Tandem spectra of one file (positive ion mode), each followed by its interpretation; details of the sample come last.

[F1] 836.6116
{"peaks": [[59.0500, 3], [59.0612, 16], [60.0816, 3], [67.0550, 5, "C5H7+"], [69.0706, 3], [71.0737, 4], [71.0863, 4], [79.0546, 3], [81.0705, 9, "C6H9+"], [83.0861, 3], [85.1015, 3], [86.0970, 31, "C5H12N+"], [88.1126, 5, "C5H14N+"], [93.0703, 3], [95.0860, 9, "C7H11+"], [109.1015, 4], [121.1016, 3], [125.0000, 10], [146.9818, 38, "C2H5NaO4P+"], [184.0733, 100], [367.3356, 2], [631.5687, 4], [653.5463, 6], [777.5389, 6], [836.6130, 29, "C46H88NNaO8P+ (precursor)"]]}
ID: Tentative composition C46H88NNaO8P+. Class: Glycerophospholipids. This scan alone may not settle the call. Elutes at 10.5 min.

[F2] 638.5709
{"peaks": [[55.0550, 17, "C4H7+"], [57.0707, 16, "C4H9+"], [59.0612, 56], [67.0551, 54, "C5H7+"], [68.0584, 9], [69.0706, 45, "C5H9+"], [70.0740, 7], [71.0861, 7, "C5H11+"], [74.0970, 16], [79.0548, 14, "C6H7+"], [81.0705, 67, "C6H9+"], [82.0738, 7], [83.0861, 36, "C6H11+"], [93.0703, 24, "C7H9+"], [95.0861, 68, "C7H11+"], [97.1017, 24, "C7H13+"], [107.0860, 15, "C8H11+"], [109.1016, 25, "C8H13+"], [110.1048, 7], [121.1014, 22, "C9H13+"], [123.1173, 15, "C9H15+"], [135.1171, 14, "C10H15+"], [337.2747, 36, "C21H37O3+"], [338.2777, 44], [339.2886, 50], [340.2925, 42], [602.5231, 100], [603.5255, 47]]}
ID: The ion is C39H76NO5+. Class: Glycerolipids. Elutes at 10.5 min.

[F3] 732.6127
{"peaks": [[57.0707, 6, "C4H9+"], [59.0612, 20], [67.0549, 9, "C5H7+"], [69.0706, 9, "C5H9+"], [71.0863, 8, "C5H11+"], [81.0705, 21, "C6H9+"], [83.0862, 10, "C6H11+"], [93.0704, 8, "C7H9+"], [95.0860, 22, "C7H11+"], [97.1017, 7, "C7H13+"], [105.0702, 8, "C8H9+"], [107.0859, 9, "C8H11+"], [109.1015, 21, "C8H13+"], [119.0856, 8, "C9H11+"], [121.1014, 10, "C9H13+"], [123.1171, 9, "C9H15+"], [133.1014, 9, "C10H13+"], [135.1169, 17, "C10H15+"], [147.1169, 29, "C11H15+"], [149.1325, 11, "C11H17+"], [159.1168, 5, "C12H15+"], [161.1324, 24, "C12H17+"], [175.1481, 12, "C13H19+"], [203.1797, 6, "C15H23+"], [215.1793, 6, "C16H23+"], [243.2109, 5, "C18H27+"], [369.3515, 100, "C27H45+"], [370.3549, 20]]}
ID: Tentatively the lipid CE 18:1;O4 (C45H78O6, [M+NH4]+). Elutes at 10.5 min.

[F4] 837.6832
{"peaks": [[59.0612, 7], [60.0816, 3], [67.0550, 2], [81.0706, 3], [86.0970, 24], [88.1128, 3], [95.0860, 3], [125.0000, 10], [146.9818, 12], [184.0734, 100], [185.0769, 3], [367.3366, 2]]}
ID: Small ions: 86.0970 C5H12N+, 59.0612 C2H7N2+. Elutes at 10.5 min.

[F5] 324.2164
{"peaks": [[57.0707, 4], [149.0234, 100, "C8H5O3+"], [150.0266, 7], [205.0859, 13], [279.1605, 2]]}
ID: Tentatively 2-O-(3-methylbutyl) 1-O-pentyl benzene-1,2-dicarboxylate, CCCCCOC(=O)c1ccccc1C(=O)OCCC(C)C or a related isomer (C18H26O4, [M+NH4]+). Class: Benzene and substituted derivatives. Elutes at 10.5 min.

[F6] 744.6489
{"peaks": [[59.0611, 8], [67.0551, 6, "C5H7+"], [69.0705, 8, "C5H9+"], [71.0865, 6, "C5H11+"], [81.0705, 16, "C6H9+"], [83.0863, 7, "C6H11+"], [85.1020, 3], [88.1131, 5], [93.0708, 4, "C7H9+"], [95.0860, 15, "C7H11+"], [105.0702, 4, "C8H9+"], [107.0864, 5, "C8H11+"], [109.1014, 14, "C8H13+"], [119.0862, 6, "C9H11+"], [121.1011, 8, "C9H13+"], [123.1172, 5, "C9H15+"], [133.1017, 6, "C10H13+"], [135.1169, 11, "C10H15+"], [147.1168, 18, "C11H15+"], [149.1330, 6, "C11H17+"], [161.1323, 12, "C12H17+"], [175.1489, 5, "C13H19+"], [184.0733, 11], [367.3353, 10, "C27H43+"], [369.3515, 100, "C27H45+"], [370.3546, 24], [375.2154, 3], [603.5982, 4]]}
ID: Tentatively the lipid CE 20:1;O3 (C47H82O5, [M+NH4]+). Elutes at 10.6 min.

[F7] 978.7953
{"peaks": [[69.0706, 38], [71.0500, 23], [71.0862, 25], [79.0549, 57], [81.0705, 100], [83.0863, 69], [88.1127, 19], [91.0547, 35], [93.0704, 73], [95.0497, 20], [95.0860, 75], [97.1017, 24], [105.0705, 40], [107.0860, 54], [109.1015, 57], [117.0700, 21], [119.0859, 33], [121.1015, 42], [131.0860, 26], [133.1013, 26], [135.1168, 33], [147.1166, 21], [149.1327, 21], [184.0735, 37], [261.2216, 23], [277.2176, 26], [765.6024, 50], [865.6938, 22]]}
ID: Small ions: 149.1327 C11H17+, 147.1166 C11H15+, 135.1168 C10H15+, 133.1013 C10H13+, 131.0860 C10H11+, 121.1015 C9H13+, 119.0859 C9H11+, 117.0700 C9H9+, 109.1015 C8H13+, 107.0860 C8H11+, 105.0705 C8H9+, 97.1017 C7H13+, 95.0860 C7H11+, 95.0497 C6H7O+, 93.0704 C7H9+, 91.0547 C7H7+, 88.1127 C5H14N+, 83.0863 C6H11+, 81.0705 C6H9+, 79.0549 C6H7+, 71.0862 C5H11+, 71.0500 C4H7O+, 69.0706 C5H9+. Possible markers: 91.0547 (benzyl or tropylium). Elutes at 10.6 min.

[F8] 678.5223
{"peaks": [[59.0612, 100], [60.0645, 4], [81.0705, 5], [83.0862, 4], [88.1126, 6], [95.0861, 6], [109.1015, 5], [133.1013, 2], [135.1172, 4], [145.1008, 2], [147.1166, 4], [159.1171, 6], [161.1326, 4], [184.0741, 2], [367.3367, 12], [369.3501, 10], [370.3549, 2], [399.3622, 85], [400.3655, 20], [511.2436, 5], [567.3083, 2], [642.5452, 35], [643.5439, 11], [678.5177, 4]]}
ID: Small ions: 159.1171 C12H15+, 109.1015 C8H13+, 95.0861 C7H11+, 88.1126 C5H14N+, 81.0705 C6H9+, 59.0612 C2H7N2+. Elutes at 10.6 min.

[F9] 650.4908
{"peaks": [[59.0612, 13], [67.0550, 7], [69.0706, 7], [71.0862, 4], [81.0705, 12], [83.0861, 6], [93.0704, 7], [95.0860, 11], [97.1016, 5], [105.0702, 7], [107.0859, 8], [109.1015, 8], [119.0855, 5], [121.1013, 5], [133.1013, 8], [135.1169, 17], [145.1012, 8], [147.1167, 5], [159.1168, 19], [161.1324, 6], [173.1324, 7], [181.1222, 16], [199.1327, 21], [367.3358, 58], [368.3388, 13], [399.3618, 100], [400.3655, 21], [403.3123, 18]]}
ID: Small ions: 173.1324 C13H17+, 161.1324 C12H17+, 159.1168 C12H15+, 147.1167 C11H15+, 145.1012 C11H13+, 135.1169 C10H15+, 133.1013 C10H13+, 121.1013 C9H13+, 109.1015 C8H13+, 107.0859 C8H11+, 105.0702 C8H9+, 95.0860 C7H11+, 93.0704 C7H9+, 83.0861 C6H11+, 81.0705 C6H9+, 69.0706 C5H9+, 67.0550 C5H7+, 59.0612 C2H7N2+. Elutes at 10.6 min.

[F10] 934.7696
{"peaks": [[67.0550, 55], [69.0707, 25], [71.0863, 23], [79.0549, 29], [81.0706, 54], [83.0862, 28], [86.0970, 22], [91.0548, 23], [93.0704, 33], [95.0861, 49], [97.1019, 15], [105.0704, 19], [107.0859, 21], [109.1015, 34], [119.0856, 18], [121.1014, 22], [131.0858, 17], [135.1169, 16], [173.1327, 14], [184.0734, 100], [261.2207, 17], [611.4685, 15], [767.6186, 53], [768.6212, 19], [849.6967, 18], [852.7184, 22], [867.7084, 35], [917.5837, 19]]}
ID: Small ions: 173.1327 C13H17+, 135.1169 C10H15+, 131.0858 C10H11+, 121.1014 C9H13+, 119.0856 C9H11+, 109.1015 C8H13+, 107.0859 C8H11+, 105.0704 C8H9+, 97.1019 C7H13+, 95.0861 C7H11+, 93.0704 C7H9+, 91.0548 C7H7+, 86.0970 C5H12N+, 83.0862 C6H11+, 81.0706 C6H9+, 79.0549 C6H7+, 71.0863 C5H11+, 69.0707 C5H9+, 67.0550 C5H7+. Possible markers: 91.0548 (benzyl or tropylium). Elutes at 10.6 min.

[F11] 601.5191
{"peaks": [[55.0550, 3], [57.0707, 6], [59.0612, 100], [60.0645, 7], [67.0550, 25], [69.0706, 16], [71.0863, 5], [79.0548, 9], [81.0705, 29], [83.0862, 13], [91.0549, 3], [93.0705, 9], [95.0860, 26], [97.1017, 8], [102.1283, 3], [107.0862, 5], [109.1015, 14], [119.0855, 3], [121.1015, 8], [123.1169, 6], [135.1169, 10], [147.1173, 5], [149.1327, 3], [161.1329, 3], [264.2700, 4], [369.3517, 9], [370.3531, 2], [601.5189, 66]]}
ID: Small ions: 147.1173 C11H15+, 135.1169 C10H15+, 123.1169 C9H15+, 121.1015 C9H13+, 109.1015 C8H13+, 107.0862 C8H11+, 97.1017 C7H13+, 95.0860 C7H11+, 93.0705 C7H9+, 83.0862 C6H11+, 81.0705 C6H9+, 79.0548 C6H7+, 69.0706 C5H9+, 67.0550 C5H7+, 59.0612 C2H7N2+, 57.0707 C4H9+. Elutes at 10.6 min.

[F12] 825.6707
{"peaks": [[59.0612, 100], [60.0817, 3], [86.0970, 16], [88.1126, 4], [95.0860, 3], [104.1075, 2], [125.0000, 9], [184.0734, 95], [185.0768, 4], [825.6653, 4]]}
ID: Small ions: 86.0970 C5H12N+, 59.0612 C2H7N2+. Elutes at 10.6 min.

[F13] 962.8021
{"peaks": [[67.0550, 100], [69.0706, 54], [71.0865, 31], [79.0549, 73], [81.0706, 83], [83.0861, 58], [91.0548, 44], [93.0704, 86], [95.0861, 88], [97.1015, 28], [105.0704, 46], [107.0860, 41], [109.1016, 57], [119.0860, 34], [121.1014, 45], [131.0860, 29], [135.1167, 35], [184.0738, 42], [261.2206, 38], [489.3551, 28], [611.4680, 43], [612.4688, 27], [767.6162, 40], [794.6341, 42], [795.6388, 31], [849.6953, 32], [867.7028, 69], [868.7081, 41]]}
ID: Small ions: 135.1167 C10H15+, 131.0860 C10H11+, 121.1014 C9H13+, 119.0860 C9H11+, 109.1016 C8H13+, 107.0860 C8H11+, 105.0704 C8H9+, 97.1015 C7H13+, 95.0861 C7H11+, 93.0704 C7H9+, 91.0548 C7H7+, 83.0861 C6H11+, 81.0706 C6H9+, 79.0549 C6H7+, 71.0865 C5H11+, 69.0706 C5H9+, 67.0550 C5H7+. Possible markers: 91.0548 (benzyl or tropylium). Elutes at 10.6 min.

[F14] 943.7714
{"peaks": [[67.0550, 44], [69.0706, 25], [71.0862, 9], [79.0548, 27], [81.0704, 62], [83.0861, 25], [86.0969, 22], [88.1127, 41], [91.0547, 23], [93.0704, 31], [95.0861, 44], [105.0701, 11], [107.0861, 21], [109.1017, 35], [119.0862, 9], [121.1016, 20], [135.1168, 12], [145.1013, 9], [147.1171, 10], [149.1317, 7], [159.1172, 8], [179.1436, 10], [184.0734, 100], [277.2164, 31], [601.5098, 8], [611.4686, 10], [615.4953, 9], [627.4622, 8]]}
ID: Small ions: 159.1172 C12H15+, 147.1171 C11H15+, 145.1013 C11H13+, 135.1168 C10H15+, 121.1016 C9H13+, 119.0862 C9H11+, 109.1017 C8H13+, 107.0861 C8H11+, 105.0701 C8H9+, 95.0861 C7H11+, 93.0704 C7H9+, 91.0547 C7H7+, 88.1127 C5H14N+, 86.0969 C5H12N+, 83.0861 C6H11+, 81.0704 C6H9+, 79.0548 C6H7+, 71.0862 C5H11+, 69.0706 C5H9+, 67.0550 C5H7+. Possible markers: 91.0547 (benzyl or tropylium). Elutes at 10.6 min.

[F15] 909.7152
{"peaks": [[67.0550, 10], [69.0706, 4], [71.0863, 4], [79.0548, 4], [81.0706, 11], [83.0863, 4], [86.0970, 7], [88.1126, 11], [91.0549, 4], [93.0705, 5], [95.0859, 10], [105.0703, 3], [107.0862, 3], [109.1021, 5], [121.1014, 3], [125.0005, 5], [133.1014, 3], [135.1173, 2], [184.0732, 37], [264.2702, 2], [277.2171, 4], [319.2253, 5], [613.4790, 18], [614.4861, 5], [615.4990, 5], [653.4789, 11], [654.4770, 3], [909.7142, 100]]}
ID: Small ions: 135.1173 C10H15+, 133.1014 C10H13+, 121.1014 C9H13+, 109.1021 C8H13+, 107.0862 C8H11+, 105.0703 C8H9+, 95.0859 C7H11+, 93.0705 C7H9+, 91.0549 C7H7+, 88.1126 C5H14N+, 86.0970 C5H12N+, 83.0863 C6H11+, 81.0706 C6H9+, 79.0548 C6H7+, 71.0863 C5H11+, 69.0706 C5H9+, 67.0550 C5H7+. Elutes at 10.6 min.

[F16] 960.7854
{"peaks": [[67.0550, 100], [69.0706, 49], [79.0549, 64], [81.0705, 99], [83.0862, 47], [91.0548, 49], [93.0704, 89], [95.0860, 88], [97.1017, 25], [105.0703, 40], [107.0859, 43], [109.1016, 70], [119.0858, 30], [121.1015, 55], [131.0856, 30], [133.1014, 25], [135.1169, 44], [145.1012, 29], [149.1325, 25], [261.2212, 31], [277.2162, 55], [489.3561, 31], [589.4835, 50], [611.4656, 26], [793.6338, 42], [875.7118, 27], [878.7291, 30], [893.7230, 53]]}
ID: Small ions: 149.1325 C11H17+, 145.1012 C11H13+, 135.1169 C10H15+, 133.1014 C10H13+, 131.0856 C10H11+, 121.1015 C9H13+, 119.0858 C9H11+, 109.1016 C8H13+, 107.0859 C8H11+, 105.0703 C8H9+, 97.1017 C7H13+, 95.0860 C7H11+, 93.0704 C7H9+, 91.0548 C7H7+, 83.0862 C6H11+, 81.0705 C6H9+, 79.0549 C6H7+, 69.0706 C5H9+, 67.0550 C5H7+. Possible markers: 91.0548 (benzyl or tropylium). Elutes at 10.6 min.

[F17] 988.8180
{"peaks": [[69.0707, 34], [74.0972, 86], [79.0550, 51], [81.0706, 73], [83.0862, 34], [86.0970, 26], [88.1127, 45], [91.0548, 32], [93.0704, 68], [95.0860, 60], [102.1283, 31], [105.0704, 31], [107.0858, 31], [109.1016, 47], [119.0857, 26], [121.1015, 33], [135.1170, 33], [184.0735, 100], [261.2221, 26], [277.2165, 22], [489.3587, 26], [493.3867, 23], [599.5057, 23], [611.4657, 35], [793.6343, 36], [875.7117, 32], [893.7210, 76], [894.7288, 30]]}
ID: Small ions: 135.1170 C10H15+, 121.1015 C9H13+, 119.0857 C9H11+, 109.1016 C8H13+, 107.0858 C8H11+, 105.0704 C8H9+, 102.1283 C6H16N+, 95.0860 C7H11+, 93.0704 C7H9+, 91.0548 C7H7+, 88.1127 C5H14N+, 86.0970 C5H12N+, 83.0862 C6H11+, 81.0706 C6H9+, 79.0550 C6H7+, 74.0972 C4H12N+, 69.0707 C5H9+. Possible markers: 91.0548 (benzyl or tropylium). Elutes at 10.6 min.

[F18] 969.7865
{"peaks": [[69.0706, 20, "C5H9+"], [71.0862, 22, "C5H11+"], [79.0549, 41, "C6H7+"], [81.0705, 54, "C6H9+"], [83.0862, 23, "C6H11+"], [88.1127, 100, "C5H14N+"], [91.0548, 26, "C7H7+"], [93.0705, 47, "C7H9+"], [95.0860, 48, "C7H11+"], [97.1020, 14, "C7H13+"], [105.0704, 29, "C8H9+"], [107.0859, 26, "C8H11+"], [109.1016, 31, "C8H13+"], [119.0854, 18, "C9H11+"], [121.1013, 21, "C9H13+"], [131.0867, 13, "C10H11+"], [133.1014, 22, "C10H13+"], [135.1170, 18, "C10H15+"], [149.1333, 13, "C11H17+"], [161.1337, 13, "C12H17+"], [184.0733, 28], [261.2216, 18, "C18H29O+"], [277.2166, 31, "C18H29O2+"], [395.2410, 20, "C17H35N2O8+"], [573.4888, 14], [611.4710, 15, "C39H63O5+"], [647.4474, 14], [849.6954, 15]]}
ID: Tentative composition C59H105N2O8+. This ion alone may not settle the call. Elutes at 10.6 min.

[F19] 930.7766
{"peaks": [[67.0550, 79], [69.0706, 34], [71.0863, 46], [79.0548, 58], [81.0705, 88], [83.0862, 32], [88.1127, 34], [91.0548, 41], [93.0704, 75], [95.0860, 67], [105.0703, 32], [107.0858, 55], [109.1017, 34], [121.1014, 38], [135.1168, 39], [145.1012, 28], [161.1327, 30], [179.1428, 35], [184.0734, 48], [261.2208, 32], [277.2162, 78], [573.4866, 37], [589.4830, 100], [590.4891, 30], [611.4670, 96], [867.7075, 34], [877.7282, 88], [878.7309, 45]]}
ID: Small ions: 161.1327 C12H17+, 145.1012 C11H13+, 135.1168 C10H15+, 121.1014 C9H13+, 109.1017 C8H13+, 107.0858 C8H11+, 105.0703 C8H9+, 95.0860 C7H11+, 93.0704 C7H9+, 91.0548 C7H7+, 88.1127 C5H14N+, 83.0862 C6H11+, 81.0705 C6H9+, 79.0548 C6H7+, 71.0863 C5H11+, 69.0706 C5H9+, 67.0550 C5H7+. Possible markers: 91.0548 (benzyl or tropylium). Elutes at 10.6 min.

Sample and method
Species: Homo sapiens
Run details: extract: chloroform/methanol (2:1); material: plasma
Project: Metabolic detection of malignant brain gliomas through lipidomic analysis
